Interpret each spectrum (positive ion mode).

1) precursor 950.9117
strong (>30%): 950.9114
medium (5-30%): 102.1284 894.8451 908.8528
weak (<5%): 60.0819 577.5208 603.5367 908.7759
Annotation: Tentative composition C60H120NO6+. Estimated probability 0.71. Retention 11.0 min.
Peak formulas, by exact mass: m/z 894.8451 C56H112NO6+ (C4H8 lost) | m/z 950.9114 C60H120NO6+ (precursor)

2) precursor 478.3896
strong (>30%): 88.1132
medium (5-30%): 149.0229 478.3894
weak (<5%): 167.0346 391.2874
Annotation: Tentative composition C29H52NO4+. Estimated probability 0.50. Retention 10.9 min.
Peak formulas, by exact mass: m/z 88.1132 C5H14N+ | m/z 149.0229 C8H5O3+ | m/z 391.2874 C24H39O4+ (C5H13N lost) | m/z 478.3894 C29H52NO4+ (precursor)

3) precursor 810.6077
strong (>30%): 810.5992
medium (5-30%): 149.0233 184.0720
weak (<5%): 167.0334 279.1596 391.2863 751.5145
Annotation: A weak lead: PC 38:4, C46H84NO8P, [M+H]+. A better scan would help confirm this. Estimated probability 0.53. Retention 11.5 min.
Peak formulas, by exact mass: m/z 149.0233 C8H5O3+ | m/z 167.0334 C8H7O4+ | m/z 184.0720 C5H15NO4P+ | m/z 391.2863 C24H39O4+ | m/z 810.5992 C46H85NO8P+ (precursor)

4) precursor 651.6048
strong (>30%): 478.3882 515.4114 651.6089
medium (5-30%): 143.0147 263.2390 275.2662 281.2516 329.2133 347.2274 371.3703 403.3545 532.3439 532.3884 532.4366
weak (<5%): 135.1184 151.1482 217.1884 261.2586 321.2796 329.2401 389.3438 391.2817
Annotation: Ion formula C45H79O2+; adduct and structure open. A better scan would help confirm this. Much of the strong signal is not assigned to this ion. Retention 10.9 min.

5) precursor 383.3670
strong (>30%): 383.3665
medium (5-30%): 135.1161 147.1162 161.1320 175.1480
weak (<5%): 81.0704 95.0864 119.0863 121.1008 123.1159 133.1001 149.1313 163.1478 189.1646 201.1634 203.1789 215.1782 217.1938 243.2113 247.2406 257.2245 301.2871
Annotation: Ion formula C28H47+; adduct and structure open. Estimated probability 1.00. Retention 11.2 min.
Candidates, with the chance of each: Campesterol, CC(C)C(C)CCC(C)C1CCC2C3CC=C4CC(O)CCC4(C)C3CCC12C as [M+H-H2O]+ 0.30 | 6alpha-hydroxycampestanol, CC(C)C(C)CCC(C)C1CCC2C3CC(O)C4CC(O)CCC4(C)C3CCC12C as [M+H-2H2O]+ 0.04 | none of these 0.66
Peak formulas, by exact mass: m/z 81.0704 C6H9+ | m/z 95.0864 C7H11+ | m/z 119.0863 C9H11+ | m/z 121.1008 C9H13+ | m/z 123.1159 C9H15+ | m/z 133.1001 C10H13+ | m/z 135.1161 C10H15+ | m/z 147.1162 C11H15+ | m/z 149.1313 C11H17+ | m/z 161.1320 C12H17+ | m/z 163.1478 C12H19+ | m/z 175.1480 C13H19+ | m/z 189.1646 C14H21+ (C14H26 lost) | m/z 201.1634 C15H21+ (C13H26 lost) | m/z 203.1789 C15H23+ (C13H24 lost) | m/z 215.1782 C16H23+ (C12H24 lost) | m/z 217.1938 C16H25+ (C12H22 lost) | m/z 243.2113 C18H27+ (C10H20 lost) | m/z 247.2406 C18H31+ (C10H16 lost) | m/z 257.2245 C19H29+ (C9H18 lost) | m/z 301.2871 C22H37+ (C6H10 lost) | m/z 383.3665 C28H47+ (precursor)

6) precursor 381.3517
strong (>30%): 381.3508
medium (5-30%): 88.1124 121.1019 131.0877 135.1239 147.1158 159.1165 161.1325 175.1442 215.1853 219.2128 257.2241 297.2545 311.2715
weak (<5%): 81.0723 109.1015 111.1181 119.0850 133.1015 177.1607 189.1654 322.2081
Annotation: Tentative composition C28H45+. Estimated probability 0.80. Retention 10.9 min.
Peak formulas, by exact mass: m/z 109.1015 C8H13+ | m/z 111.1181 C8H15+ | m/z 119.0850 C9H11+ | m/z 121.1019 C9H13+ | m/z 133.1015 C10H13+ | m/z 147.1158 C11H15+ | m/z 159.1165 C12H15+ | m/z 161.1325 C12H17+ | m/z 189.1654 C14H21+ (C14H24 lost) | m/z 257.2241 C19H29+ (C9H16 lost) | m/z 311.2715 C23H35+ (C5H10 lost) | m/z 381.3508 C28H45+ (precursor)

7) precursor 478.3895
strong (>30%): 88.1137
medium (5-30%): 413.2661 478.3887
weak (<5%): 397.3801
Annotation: Tentative composition C29H52NO4+. A better scan would help confirm this. Much of the strong signal is not assigned to this ion. Retention 11.3 min.

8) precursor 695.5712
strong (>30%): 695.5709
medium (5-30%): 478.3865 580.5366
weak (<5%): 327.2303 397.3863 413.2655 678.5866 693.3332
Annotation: Tentative composition C47H76NaO2+. A better scan would help confirm this. Retention 11.3 min.

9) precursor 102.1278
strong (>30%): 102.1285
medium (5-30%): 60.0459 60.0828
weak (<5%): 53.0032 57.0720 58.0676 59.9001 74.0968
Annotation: Tentative composition C6H16N+. Possibly formed in the source. Retention 11.1 min.

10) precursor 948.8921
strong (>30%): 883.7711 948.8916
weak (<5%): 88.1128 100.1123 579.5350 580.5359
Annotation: Ion formula C60H118NO6+; adduct and structure open. A better scan would help confirm this. Retention 10.9 min.

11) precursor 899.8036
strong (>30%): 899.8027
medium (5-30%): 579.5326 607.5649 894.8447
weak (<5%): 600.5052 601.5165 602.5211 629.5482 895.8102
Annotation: Tentative composition C56H108NaO6+. Retention 11.2 min.
Peak formulas, by exact mass: m/z 601.5165 C37H70NaO4+ | m/z 629.5482 C39H74NaO4+ | m/z 899.8027 C56H108NaO6+ (precursor)

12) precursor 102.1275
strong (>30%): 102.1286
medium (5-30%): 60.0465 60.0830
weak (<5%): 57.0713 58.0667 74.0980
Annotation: Tentative composition C6H16N+. Retention 11.6 min.

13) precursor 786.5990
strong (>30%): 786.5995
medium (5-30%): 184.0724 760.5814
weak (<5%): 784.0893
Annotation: Tentative composition C44H85NO8P+. Estimated probability 0.84. Retention 11.5 min.
Peak formulas, by exact mass: m/z 184.0724 C5H15NO4P+ | m/z 760.5814 C42H83NO8P+ (C2H2 lost) | m/z 786.5995 C44H85NO8P+ (precursor)

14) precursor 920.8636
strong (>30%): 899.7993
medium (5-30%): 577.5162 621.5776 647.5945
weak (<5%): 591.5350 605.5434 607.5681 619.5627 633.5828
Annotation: Tentative composition C58H114NO6+. Retention 11.2 min.

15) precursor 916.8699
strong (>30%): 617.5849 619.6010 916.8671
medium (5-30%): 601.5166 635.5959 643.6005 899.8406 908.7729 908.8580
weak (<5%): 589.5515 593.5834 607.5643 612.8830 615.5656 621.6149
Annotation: Tentative composition C59H114NO5+. Retention 11.4 min.
Peak formulas, by exact mass: m/z 589.5515 C39H73O3+ | m/z 593.5834 C39H77O3+ | m/z 607.5643 C39H75O4+ | m/z 617.5849 C41H77O3+ | m/z 619.6010 C41H79O3+ | m/z 635.5959 C41H79O4+ | m/z 643.6005 C43H79O3+ | m/z 899.8406 C59H111O5+ (NH3 lost) | m/z 916.8671 C59H114NO5+ (precursor)

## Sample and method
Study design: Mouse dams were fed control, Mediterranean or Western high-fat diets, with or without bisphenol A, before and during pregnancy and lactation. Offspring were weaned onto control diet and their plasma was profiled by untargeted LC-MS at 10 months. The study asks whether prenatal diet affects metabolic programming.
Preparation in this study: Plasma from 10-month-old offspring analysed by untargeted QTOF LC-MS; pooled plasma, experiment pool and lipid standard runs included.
Run type: pooled QC
Data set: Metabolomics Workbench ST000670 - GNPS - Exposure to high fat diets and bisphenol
